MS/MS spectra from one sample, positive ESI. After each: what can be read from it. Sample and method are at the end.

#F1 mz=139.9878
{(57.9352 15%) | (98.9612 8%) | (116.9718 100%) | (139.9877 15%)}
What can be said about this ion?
Likely nickel adduct ion: NiC4H6N2+. (p = 0.60). Eluted at 702 s.

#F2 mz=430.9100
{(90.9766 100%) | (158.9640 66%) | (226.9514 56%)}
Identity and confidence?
Likely inorganic or metal-containing ion. (p = 0.80). Eluted at 707 s.

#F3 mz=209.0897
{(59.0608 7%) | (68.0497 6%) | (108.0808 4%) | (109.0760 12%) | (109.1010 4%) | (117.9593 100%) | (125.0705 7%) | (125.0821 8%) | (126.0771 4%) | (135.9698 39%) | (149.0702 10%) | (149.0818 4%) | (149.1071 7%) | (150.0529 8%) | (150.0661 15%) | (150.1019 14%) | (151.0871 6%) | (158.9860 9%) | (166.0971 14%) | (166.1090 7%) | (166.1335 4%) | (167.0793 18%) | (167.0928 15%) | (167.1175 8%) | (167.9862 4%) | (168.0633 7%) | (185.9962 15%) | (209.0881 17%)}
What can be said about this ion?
Ion formula C8H14N2NaO3+; adduct and structure open. Another ion of the same compound would help confirm this. Some main peaks are unassigned, so the spectrum may be mixed. Eluted at 705 s.

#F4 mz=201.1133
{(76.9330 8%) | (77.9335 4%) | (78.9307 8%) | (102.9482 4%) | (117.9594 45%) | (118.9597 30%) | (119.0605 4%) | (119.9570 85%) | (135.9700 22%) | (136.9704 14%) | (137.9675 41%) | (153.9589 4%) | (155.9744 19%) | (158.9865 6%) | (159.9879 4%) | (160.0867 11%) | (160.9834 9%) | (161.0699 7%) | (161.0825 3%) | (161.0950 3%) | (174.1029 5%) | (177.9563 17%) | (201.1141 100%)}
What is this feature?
Likely inorganic or metal-containing ion. (p = 0.80). Eluted at 710 s.

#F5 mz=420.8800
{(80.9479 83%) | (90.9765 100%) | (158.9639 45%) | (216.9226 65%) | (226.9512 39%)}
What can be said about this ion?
Likely inorganic or metal-containing ion. (p = 0.80). Eluted at 709 s.

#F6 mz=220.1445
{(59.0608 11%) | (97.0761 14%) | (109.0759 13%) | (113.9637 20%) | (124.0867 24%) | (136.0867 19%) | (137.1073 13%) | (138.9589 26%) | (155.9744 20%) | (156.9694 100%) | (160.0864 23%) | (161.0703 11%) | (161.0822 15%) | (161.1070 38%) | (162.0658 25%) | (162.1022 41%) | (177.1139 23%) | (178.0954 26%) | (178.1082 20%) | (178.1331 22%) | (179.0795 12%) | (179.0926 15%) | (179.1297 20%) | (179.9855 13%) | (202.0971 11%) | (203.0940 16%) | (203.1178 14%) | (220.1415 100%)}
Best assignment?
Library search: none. No formula scored well. Mass differences fit NH3 to 203.1178, C2H2O to 178.1331, C3H9N to 161.0703. Eluted at 709 s.

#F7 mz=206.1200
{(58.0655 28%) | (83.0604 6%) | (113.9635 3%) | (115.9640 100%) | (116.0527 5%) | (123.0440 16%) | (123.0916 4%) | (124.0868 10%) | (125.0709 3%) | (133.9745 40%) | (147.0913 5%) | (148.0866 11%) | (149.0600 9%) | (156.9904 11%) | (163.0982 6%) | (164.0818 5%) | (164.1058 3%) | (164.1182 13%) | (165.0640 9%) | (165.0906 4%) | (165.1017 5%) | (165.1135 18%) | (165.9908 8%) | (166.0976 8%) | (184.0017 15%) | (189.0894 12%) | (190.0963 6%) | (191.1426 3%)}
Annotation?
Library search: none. No formula scored well. Eluted at 705 s.

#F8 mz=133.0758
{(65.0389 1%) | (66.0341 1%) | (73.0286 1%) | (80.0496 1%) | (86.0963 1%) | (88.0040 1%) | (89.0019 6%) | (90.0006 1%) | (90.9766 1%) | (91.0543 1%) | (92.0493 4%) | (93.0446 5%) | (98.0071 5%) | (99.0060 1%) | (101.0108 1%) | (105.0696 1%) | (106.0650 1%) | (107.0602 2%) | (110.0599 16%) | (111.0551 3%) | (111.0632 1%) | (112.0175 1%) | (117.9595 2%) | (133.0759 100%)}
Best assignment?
Ion formula probably C8H9N2+. Another ion of the same compound would help confirm this. Eluted at 707 s.

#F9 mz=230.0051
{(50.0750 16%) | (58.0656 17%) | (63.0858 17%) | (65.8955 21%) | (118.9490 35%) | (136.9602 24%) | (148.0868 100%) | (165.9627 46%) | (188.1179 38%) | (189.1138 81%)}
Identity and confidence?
Likely inorganic or metal-containing ion. This scan alone may not settle the call. (p = 0.78). Eluted at 703 s.

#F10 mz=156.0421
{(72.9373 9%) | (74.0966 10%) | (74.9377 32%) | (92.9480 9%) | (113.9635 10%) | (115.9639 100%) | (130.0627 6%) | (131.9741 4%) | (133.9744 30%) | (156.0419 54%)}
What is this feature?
Likely inorganic or metal-containing ion. (p = 0.80). Eluted at 710 s.

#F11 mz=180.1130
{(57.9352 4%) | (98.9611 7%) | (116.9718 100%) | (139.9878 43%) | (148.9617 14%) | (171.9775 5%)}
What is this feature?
Likely inorganic or metal-containing ion. (p = 0.80). Eluted at 704 s.

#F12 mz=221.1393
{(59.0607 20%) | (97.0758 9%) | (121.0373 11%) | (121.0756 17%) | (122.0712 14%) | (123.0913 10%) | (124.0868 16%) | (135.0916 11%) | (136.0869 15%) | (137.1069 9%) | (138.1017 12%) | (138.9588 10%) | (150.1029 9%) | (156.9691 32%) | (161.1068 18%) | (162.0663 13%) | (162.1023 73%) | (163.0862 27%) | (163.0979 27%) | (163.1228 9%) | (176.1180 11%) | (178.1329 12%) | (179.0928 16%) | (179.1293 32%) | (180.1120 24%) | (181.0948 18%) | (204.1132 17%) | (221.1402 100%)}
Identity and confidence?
Ion formula probably C11H17N4O+. (p = 0.59). Eluted at 707 s.

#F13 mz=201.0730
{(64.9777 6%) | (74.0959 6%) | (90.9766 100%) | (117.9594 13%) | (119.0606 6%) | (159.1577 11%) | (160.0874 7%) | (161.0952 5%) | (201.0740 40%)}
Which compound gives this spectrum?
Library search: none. No formula scored well. Eluted at 700 s.

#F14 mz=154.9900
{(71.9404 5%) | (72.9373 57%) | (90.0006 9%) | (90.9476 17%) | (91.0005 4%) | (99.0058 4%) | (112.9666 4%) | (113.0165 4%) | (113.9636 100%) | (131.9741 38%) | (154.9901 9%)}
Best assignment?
Likely inorganic or metal-containing ion. (p = 0.80). Eluted at 710 s.

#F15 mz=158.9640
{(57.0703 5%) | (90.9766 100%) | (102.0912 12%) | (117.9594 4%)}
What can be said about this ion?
Likely inorganic or metal-containing ion. (p = 0.80). Eluted at 700 s.

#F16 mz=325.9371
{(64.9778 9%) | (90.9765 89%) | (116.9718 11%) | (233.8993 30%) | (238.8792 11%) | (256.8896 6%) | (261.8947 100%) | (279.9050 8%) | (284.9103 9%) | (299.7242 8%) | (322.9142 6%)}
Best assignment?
Likely inorganic or metal-containing ion. (p = 0.80). Eluted at 701 s.

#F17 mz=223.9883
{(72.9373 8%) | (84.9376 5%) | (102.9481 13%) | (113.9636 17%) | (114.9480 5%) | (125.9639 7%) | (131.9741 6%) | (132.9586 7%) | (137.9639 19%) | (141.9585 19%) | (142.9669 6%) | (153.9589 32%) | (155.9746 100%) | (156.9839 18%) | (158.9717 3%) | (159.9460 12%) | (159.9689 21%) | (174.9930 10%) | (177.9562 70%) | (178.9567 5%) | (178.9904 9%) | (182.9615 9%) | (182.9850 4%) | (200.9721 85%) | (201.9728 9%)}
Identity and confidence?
Likely inorganic or metal-containing ion. (p = 0.80). Eluted at 711 s.

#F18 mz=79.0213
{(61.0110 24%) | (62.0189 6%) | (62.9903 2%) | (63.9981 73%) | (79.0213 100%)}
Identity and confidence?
Ion formula probably C2H7OS+. (p = 0.90). Eluted at 707 s.
Possible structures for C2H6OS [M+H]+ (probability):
  0.41 Dimethyl sulfoxide, C[S+](C)[O-]
  0.04 2-Mercaptoethanol, OCCS
  0.55 other

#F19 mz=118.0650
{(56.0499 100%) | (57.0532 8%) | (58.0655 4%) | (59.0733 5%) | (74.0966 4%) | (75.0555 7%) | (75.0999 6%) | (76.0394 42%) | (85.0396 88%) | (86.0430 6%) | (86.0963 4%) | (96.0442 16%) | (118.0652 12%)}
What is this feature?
Ion formula probably C8H8N+. Eluted at 706 s.

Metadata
Source given for the study: food fermentation metagenome
Instrument: Q Exactive
Preparation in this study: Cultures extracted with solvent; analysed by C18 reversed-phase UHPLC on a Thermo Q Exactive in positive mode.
Method: C18 RP-UHPLC positive, Q Exactive
Project: cheese cultures - Jan 2018
Accession: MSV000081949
